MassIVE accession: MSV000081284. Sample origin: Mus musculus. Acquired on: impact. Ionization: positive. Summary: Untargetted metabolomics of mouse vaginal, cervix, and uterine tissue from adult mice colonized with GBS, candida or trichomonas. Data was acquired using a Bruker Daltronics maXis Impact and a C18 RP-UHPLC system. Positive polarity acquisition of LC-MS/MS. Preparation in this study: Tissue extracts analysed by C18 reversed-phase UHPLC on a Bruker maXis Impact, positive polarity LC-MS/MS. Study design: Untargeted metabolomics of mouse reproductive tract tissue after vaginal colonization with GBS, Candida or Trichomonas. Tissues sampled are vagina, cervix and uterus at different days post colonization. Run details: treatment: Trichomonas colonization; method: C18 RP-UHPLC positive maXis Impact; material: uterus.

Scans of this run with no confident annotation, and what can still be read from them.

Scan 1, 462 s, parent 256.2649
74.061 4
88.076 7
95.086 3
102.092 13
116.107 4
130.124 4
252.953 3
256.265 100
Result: [M+H]+ of C16H33NO; probably Palmitamide, CCCCCCCCCCCCCCCC(N)=O or a near isomer.
Possible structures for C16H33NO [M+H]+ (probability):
- Palmitamide, CCCCCCCCCCCCCCCC(N)=O 74%
- something else 26%
Fragment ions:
- 256.265 = precursor
- 116.107 = C6H14NO+
- 102.092 = C5H12NO+
- 95.086 = C7H11+
- 88.076 = C4H10NO+
- 74.061 = C3H8NO+

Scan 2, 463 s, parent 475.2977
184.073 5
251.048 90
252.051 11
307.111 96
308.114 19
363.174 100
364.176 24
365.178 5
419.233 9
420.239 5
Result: Likely formula C28H43O4P ([M+H]+, ion C28H44O4P+). Class: Organic phosphoric acids and derivatives.
Possible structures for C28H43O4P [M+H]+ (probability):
- bis(2,4-ditert-butylphenyl) hydrogen phosphate, CC(C)(C)c1ccc(OP(=O)(O)Oc2ccc(C(C)(C)C)cc2C(C)(C)C)c(C(C)(C)C)c1 30%
- bis(2,6-ditert-butylphenyl) hydrogen phosphate, CC(C)(C)c1cccc(C(C)(C)C)c1OP(=O)(O)Oc1c(C(C)(C)C)cccc1C(C)(C)C 7%
- CC(C)(C)CC(C)(C)c1ccc(OP(=O)(O)Oc2ccc(C(C)(C)CC(C)(C)C)cc2)cc1 4%
- bis(3,5-ditert-butylphenyl) hydrogen phosphate, CC(C)(C)c1cc(OP(=O)(O)Oc2cc(C(C)(C)C)cc(C(C)(C)C)c2)cc(C(C)(C)C)c1 3%
- something else 56%
Fragment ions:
- 363.174 = C20H28O4P+
- 307.111 = C16H20O4P+
- 251.048 = C12H12O4P+

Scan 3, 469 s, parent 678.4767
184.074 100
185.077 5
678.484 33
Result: Likely formula C35H68NO9P ([M+H]+, ion C35H69NO9P+).
Fragment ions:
- 184.074 = C5H15NO4P+

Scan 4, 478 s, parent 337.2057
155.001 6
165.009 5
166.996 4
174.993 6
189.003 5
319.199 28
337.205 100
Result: Tentative composition C19H30ClN2O+. This scan alone may not settle the call.

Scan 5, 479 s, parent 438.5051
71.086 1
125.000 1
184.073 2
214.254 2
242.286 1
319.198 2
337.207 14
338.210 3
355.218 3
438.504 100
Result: Low-mass fragments fit 71.086 C5H11+. No confident formula. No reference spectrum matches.

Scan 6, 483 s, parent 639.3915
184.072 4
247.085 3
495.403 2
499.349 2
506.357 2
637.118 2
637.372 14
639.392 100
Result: Tentative composition C36H56NaO8+. This scan alone may not settle the call.

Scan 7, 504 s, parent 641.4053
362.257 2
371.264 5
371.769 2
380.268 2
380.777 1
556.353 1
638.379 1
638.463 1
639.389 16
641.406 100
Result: Tentative composition C36H58NaO8+. This scan alone may not settle the call.

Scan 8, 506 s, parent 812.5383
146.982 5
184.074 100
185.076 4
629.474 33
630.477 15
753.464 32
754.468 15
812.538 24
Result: Tentative composition C42H80NNaO10P+.
Fragment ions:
- 812.538 = precursor
- 146.982 = C2H5NaO4P+

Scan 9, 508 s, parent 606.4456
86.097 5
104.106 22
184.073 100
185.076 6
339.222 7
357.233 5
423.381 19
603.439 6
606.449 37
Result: Likely the lipid LPC 24:1 (C32H64NO7P, [M+H]+).
Fragment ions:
- 606.449 = precursor
- 184.073 = C5H15NO4P+
- 104.106 = C5H14NO+
- 86.097 = C5H12N+

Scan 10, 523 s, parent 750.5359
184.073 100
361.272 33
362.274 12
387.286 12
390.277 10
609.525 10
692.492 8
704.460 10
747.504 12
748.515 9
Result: Tentative composition C41H78NNaO7P+. Another ion of the same compound would help confirm this.
Fragment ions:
- 387.286 = C23H40NaO3+
- 361.272 = C21H38NaO3+

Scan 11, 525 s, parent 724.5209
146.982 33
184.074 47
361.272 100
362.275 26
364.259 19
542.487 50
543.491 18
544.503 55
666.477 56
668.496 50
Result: Tentative composition C39H76NNaO7P+. Another ion of the same compound would help confirm this.
Fragment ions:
- 361.272 = C21H38NaO3+
- 146.982 = C2H5NaO4P+

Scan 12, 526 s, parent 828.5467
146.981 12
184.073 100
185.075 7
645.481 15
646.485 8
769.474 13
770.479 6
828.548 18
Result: Tentative composition C46H80NNaO8P+.

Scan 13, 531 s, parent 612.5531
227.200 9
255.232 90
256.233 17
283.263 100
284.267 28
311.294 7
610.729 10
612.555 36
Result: Candidate ion formulas, none certain: C37H74NO5+ 0.16. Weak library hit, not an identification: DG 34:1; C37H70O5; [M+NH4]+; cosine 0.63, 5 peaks.

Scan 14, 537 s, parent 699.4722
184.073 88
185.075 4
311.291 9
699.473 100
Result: Tentative composition C37H68N2O8P+.
Fragment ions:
- 699.473 = precursor
- 184.073 = C5H15NO4P+

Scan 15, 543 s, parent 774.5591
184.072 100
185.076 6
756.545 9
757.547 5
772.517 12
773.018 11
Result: Tentative composition C42H81NO9P+. Class: Glycerophospholipids. This scan alone may not settle the call.
Fragment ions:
- 184.072 = C9H12O4+•

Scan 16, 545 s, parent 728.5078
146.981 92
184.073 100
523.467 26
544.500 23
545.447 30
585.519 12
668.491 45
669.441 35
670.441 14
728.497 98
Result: Neutral losses: C2H4O2 to 668.491. No confident formula. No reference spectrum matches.

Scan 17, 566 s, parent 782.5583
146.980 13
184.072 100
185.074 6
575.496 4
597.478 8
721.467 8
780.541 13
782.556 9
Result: Tentative composition C42H80NNaO8P+. What was isolated is the M+2 isotope of that ion.

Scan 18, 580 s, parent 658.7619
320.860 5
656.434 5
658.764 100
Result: Likely inorganic or metal-containing ion. This scan alone may not settle the call.

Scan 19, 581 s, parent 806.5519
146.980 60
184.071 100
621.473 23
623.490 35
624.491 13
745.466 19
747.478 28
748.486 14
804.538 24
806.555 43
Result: Neutral losses: C3H9N to 747.478. No confident formula. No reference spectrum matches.

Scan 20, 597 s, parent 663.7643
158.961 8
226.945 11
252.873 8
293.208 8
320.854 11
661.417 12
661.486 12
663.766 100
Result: Likely inorganic or metal-containing ion.

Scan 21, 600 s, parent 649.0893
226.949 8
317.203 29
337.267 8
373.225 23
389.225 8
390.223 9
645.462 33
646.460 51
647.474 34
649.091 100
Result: Likely inorganic or metal-containing ion. This scan alone may not settle the call.

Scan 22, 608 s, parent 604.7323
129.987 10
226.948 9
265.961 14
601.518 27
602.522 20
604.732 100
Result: Likely inorganic or metal-containing ion.

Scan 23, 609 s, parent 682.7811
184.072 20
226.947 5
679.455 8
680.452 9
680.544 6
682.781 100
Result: Likely inorganic or metal-containing ion. This scan alone may not settle the call.

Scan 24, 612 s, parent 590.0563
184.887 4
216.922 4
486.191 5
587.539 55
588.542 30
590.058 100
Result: Likely inorganic or metal-containing ion.

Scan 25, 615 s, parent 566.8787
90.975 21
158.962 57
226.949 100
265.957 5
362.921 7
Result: Likely inorganic or metal-containing ion.

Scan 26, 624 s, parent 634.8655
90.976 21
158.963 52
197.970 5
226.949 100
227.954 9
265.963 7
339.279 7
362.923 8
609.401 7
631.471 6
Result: Likely inorganic or metal-containing ion.

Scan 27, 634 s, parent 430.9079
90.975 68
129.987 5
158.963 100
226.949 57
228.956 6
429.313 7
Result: Likely inorganic or metal-containing ion.

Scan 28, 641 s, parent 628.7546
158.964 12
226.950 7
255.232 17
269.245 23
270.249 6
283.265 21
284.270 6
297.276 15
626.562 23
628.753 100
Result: Likely inorganic or metal-containing ion. This scan alone may not settle the call.

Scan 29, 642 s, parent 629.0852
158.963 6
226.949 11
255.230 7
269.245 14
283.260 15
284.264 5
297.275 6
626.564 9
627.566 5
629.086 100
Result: Likely inorganic or metal-containing ion. This scan alone may not settle the call.

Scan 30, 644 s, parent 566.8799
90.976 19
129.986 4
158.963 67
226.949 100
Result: Likely inorganic or metal-containing ion.

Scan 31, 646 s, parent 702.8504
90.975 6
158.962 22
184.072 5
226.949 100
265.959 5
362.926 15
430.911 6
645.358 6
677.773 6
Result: Likely salt cluster ion: C7H14O21P2Na9+.

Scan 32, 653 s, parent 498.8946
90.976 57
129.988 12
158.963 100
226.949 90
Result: Likely inorganic or metal-containing ion.

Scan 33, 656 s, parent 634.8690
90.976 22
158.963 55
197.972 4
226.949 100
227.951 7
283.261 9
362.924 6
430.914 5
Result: Likely inorganic or metal-containing ion.

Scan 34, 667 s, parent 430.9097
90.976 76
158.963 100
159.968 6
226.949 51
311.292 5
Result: Likely inorganic or metal-containing ion.
